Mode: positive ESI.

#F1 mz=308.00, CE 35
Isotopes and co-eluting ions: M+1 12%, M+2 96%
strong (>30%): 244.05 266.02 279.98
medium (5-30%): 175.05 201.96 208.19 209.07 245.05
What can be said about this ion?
Likely inorganic or metal-containing ion. This scan alone may not settle the call. RT = 316 s

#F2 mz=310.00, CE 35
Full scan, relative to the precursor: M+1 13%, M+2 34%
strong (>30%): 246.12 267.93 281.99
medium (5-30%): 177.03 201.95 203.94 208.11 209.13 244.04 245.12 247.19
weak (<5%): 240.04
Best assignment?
Likely inorganic or metal-containing ion. This scan alone may not settle the call. RT = 316 s

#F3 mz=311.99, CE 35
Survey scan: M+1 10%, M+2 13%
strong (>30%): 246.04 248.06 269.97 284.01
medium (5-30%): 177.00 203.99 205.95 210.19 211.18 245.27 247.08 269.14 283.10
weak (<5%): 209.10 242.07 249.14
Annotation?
Likely inorganic or metal-containing ion. This scan alone may not settle the call. RT = 317 s

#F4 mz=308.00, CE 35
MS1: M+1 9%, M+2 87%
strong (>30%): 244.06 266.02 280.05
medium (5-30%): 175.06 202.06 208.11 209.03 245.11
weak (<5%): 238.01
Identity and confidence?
Likely inorganic or metal-containing ion. This scan alone may not settle the call. RT = 318 s

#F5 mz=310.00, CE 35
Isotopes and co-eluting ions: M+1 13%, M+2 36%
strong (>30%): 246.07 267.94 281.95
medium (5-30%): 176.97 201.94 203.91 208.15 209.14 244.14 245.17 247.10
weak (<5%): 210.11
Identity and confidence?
Likely inorganic or metal-containing ion. This scan alone may not settle the call. RT = 318 s

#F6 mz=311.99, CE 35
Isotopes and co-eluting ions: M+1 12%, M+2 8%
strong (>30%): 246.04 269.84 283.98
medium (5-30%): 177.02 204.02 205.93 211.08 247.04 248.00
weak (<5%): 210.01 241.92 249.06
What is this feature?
Likely inorganic or metal-containing ion. This scan alone may not settle the call. RT = 319 s

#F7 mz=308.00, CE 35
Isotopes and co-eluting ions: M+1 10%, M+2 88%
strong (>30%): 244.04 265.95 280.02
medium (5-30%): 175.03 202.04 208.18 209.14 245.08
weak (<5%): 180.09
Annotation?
Likely inorganic or metal-containing ion. This scan alone may not settle the call. RT = 319 s

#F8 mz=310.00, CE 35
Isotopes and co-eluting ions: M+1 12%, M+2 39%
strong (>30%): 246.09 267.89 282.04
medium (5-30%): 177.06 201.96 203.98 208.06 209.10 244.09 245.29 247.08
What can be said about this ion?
Likely inorganic or metal-containing ion. This scan alone may not settle the call. RT = 320 s

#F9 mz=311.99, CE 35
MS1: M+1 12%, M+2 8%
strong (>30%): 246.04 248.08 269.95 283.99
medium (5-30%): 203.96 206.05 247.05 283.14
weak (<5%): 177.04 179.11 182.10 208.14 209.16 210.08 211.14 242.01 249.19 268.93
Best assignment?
Likely inorganic or metal-containing ion. This scan alone may not settle the call. RT = 320 s

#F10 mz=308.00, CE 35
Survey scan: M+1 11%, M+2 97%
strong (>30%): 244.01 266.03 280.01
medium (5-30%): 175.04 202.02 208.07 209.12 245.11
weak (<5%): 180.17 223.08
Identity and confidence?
Likely inorganic or metal-containing ion. This scan alone may not settle the call. RT = 321 s

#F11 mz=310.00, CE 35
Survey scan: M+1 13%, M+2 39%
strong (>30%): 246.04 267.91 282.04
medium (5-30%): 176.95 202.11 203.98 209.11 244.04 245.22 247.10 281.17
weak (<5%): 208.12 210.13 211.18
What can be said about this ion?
Likely inorganic or metal-containing ion. This scan alone may not settle the call. RT = 321 s

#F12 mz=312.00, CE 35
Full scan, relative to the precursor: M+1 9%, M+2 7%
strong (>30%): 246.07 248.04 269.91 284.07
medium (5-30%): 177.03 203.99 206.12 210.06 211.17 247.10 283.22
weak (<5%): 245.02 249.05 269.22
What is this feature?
Likely inorganic or metal-containing ion. This scan alone may not settle the call. RT = 321 s

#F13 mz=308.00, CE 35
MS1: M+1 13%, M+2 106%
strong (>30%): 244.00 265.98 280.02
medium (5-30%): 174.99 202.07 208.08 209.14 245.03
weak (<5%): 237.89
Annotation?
Likely inorganic or metal-containing ion. This scan alone may not settle the call. RT = 322 s

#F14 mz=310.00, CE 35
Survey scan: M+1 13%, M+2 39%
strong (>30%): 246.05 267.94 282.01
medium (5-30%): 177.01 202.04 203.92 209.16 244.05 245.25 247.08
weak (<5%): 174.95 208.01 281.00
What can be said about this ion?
Likely inorganic or metal-containing ion. This scan alone may not settle the call. RT = 323 s

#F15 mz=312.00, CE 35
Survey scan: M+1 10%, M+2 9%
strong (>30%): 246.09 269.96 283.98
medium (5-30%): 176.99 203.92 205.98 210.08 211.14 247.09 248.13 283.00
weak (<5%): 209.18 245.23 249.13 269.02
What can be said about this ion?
Likely inorganic or metal-containing ion. This scan alone may not settle the call. RT = 323 s

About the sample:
Mass spectrometer: LTQ-FT (Thermo Fisher Scientific)
This injection: blank or medium control
Project: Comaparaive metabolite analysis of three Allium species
